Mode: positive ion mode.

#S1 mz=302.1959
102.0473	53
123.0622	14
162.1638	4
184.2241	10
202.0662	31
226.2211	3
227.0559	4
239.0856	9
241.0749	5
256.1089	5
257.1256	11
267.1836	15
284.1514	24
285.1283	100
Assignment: Ion formula C15H28NO5+; adduct and structure open. This scan alone may not settle the call. Much of the strong signal is not assigned to this ion. RT 2.8 min.

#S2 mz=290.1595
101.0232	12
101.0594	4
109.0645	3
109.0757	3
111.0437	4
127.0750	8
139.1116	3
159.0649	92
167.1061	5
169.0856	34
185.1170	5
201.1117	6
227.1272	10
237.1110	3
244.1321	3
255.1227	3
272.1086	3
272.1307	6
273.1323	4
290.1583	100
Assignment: Likely formula C13H20O6 ([M+NH4]+, ion C13H24NO6+). RT 2.6 min.
Annotated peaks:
m/z 290.1583 C13H24NO6+ precursor
m/z 273.1323 C13H21O6+ loss of NH3
m/z 227.1272 C12H19O4+ loss of CH5NO2
m/z 201.1117 C10H17O4+ loss of C3H7NO2
m/z 185.1170 C10H17O3+ loss of C3H7NO3
m/z 169.0856 C9H13O3+ loss of C4H11NO3
m/z 167.1061 C10H15O2+ loss of C3H9NO4
m/z 159.0649 C7H11O4+ loss of C6H13NO2
m/z 127.0750 C7H11O2+ loss of C6H13NO4
m/z 101.0594 C5H9O2+ loss of C8H15NO4
m/z 101.0232 C4H5O3+ loss of C9H19NO3

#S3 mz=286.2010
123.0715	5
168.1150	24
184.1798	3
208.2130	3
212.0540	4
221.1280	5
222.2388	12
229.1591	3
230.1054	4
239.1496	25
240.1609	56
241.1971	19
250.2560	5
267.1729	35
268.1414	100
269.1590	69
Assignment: Ion formula probably C15H28NO4+. This scan alone may not settle the call. Much of the strong signal is not assigned to this ion. RT 2.8 min.

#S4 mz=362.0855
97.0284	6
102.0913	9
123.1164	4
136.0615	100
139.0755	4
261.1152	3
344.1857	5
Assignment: No confident match or formula. RT 2.7 min.

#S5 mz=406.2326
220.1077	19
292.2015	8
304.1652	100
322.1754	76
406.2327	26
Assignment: Candidate ion formulas, none certain: C21H32N3O5+ (100% of fragment height). If right, neutral C21H31N3O5, [M+H]+. Assuming C21H32N3O5+: fragments: 322.1754 C16H24N3O4+, 304.1652 C16H22N3O3+, 292.2015 C16H26N3O2+, 220.1077 C11H14N3O2+. RT 2.8 min.

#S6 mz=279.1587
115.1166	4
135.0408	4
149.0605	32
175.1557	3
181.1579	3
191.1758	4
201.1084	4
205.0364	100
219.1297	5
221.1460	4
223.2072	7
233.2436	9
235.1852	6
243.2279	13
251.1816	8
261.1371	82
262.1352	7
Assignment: Ion formula C16H23O4+; adduct and structure open. This scan alone may not settle the call. Much of the strong signal is not assigned to this ion. RT 2.6 min.

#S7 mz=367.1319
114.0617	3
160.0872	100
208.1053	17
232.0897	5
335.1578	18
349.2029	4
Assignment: Tentatively COC(=O)C(NC(=O)Cc1ccccc1)C1NC(C(=O)O)C(C)(C)S1 (C17H22N2O5S, [M+H]+). This scan alone may not settle the call. RT 2.6 min.
Chance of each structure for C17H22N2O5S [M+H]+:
COC(=O)C(NC(=O)Cc1ccccc1)C1NC(C(=O)O)C(C)(C)S1 0.67
other 0.33
Annotated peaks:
m/z 335.1578 C17H23N2O5+ loss of S
m/z 160.0872 C11H12O+•

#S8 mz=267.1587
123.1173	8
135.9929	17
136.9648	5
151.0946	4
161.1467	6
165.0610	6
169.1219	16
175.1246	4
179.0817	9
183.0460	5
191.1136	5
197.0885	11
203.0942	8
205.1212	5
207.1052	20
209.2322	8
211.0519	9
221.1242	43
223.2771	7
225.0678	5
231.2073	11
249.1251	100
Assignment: Ion formula probably C15H23O4+. This ion alone may not settle the call. Much of the strong signal is not assigned to this ion. RT 2.9 min.

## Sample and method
Organism or sample type: Homo sapiens
Mass spectrometer: LTQ Orbitrap Velos
Study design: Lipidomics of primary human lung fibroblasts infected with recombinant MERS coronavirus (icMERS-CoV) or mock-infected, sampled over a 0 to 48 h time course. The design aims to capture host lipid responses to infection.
Sample: treatment: mock infection (control); material: primary lung fibroblasts; time: 48 h; method: lipidomics LC-MS/MS, HSST3 column, positive mode
Study: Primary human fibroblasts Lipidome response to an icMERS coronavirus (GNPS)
